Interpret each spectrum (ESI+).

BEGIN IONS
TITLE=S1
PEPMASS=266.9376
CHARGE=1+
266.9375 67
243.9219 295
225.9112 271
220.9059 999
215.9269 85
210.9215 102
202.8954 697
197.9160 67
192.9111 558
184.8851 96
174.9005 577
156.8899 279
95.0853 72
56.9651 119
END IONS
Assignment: Likely inorganic or metal-containing ion. Retention 6.1 min.

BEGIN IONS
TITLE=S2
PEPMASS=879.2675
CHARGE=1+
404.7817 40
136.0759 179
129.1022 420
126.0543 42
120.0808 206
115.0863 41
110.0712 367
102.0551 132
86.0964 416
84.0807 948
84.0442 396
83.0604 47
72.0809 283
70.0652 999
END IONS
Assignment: Low-mass fragments fit 136.0759 C8H10NO+, 129.1022 C6H13N2O+, 120.0808 C8H10N+, 110.0712 C5H8N3+, 102.0551 C4H8NO2+, 86.0964 C5H12N+, 84.0807 C5H10N+, 84.0442 C4H6NO+, 72.0809 C4H10N+, 70.0652 C4H8N+. Often a marker: 136.0759 (tyrosine immonium), 120.0808 (phenylalanine immonium), 110.0712 (histidine immonium); isomers are possible. Retention 6.3 min.

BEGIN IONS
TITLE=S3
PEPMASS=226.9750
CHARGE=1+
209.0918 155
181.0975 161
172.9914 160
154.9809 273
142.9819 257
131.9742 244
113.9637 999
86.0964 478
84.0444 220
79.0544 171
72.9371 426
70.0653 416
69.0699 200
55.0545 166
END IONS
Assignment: Unknown. Retention 6.8 min.

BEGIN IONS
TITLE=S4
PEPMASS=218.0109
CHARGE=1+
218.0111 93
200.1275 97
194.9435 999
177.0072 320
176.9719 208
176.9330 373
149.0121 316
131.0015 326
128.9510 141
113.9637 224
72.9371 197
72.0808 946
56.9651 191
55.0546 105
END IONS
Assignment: Low-mass fragments fit 55.0546 C4H7+. Retention 6.7 min.

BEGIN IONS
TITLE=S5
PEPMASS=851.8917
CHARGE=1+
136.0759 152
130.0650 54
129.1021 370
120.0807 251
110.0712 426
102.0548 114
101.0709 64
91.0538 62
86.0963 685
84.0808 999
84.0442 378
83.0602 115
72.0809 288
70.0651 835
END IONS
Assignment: Low-mass fragments fit 136.0759 C8H10NO+, 130.0650 C9H8N+, 129.1021 C6H13N2O+, 120.0807 C8H10N+, 110.0712 C5H8N3+, 102.0548 C4H8NO2+, 101.0709 C4H9N2O+, 91.0538 C7H7+, 86.0963 C5H12N+, 84.0808 C5H10N+, 84.0442 C4H6NO+, 83.0602 C4H7N2+, 72.0809 C4H10N+, 70.0651 C4H8N+. Often a marker: 136.0759 (tyrosine immonium), 120.0807 (phenylalanine immonium), 110.0712 (histidine immonium); isomers are possible. Retention 6.2 min.

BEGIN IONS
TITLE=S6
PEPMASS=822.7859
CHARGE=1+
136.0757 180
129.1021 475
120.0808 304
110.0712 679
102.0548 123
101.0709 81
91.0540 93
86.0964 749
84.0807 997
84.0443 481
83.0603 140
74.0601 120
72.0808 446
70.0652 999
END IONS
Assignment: Low-mass fragments fit 136.0757 C8H10NO+, 129.1021 C6H13N2O+, 120.0808 C8H10N+, 110.0712 C5H8N3+, 102.0548 C4H8NO2+, 101.0709 C4H9N2O+, 91.0540 C7H7+, 86.0964 C5H12N+, 84.0807 C5H10N+, 84.0443 C4H6NO+, 83.0603 C4H7N2+, 74.0601 C3H8NO+, 72.0808 C4H10N+, 70.0652 C4H8N+. Often a marker: 136.0757 (tyrosine immonium), 120.0808 (phenylalanine immonium), 110.0712 (histidine immonium); isomers are possible. Retention 6.2 min.

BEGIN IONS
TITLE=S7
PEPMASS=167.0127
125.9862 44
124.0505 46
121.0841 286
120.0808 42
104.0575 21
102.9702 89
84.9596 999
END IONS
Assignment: Reads as calcium adduct ion (CaC5H7N2O2+). This scan alone may not settle the call. Retention 6.8 min.

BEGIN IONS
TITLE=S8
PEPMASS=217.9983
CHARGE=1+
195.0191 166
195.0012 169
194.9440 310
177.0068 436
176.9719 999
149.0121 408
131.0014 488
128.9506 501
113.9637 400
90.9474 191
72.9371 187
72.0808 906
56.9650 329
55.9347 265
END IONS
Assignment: Reads as iron adduct ion (FeC5H10N2O4+). Retention 6.4 min.

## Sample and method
Species: Mus musculus
Mass spectrometer: Q Exactive
Study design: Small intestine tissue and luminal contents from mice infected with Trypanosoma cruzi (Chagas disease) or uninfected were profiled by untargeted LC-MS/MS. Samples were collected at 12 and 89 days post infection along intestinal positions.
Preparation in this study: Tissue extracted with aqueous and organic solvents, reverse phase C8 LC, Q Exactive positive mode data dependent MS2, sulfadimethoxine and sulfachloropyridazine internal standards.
Distance from anus: 35 cm
Method: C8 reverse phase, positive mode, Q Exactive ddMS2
Treatment: uninfected control
Material: small intestine tissue
Setting: jejunum
Time: 12 days post infection
Health: healthy
Study: Mice GIMap Small-Intestine Positive
Accession: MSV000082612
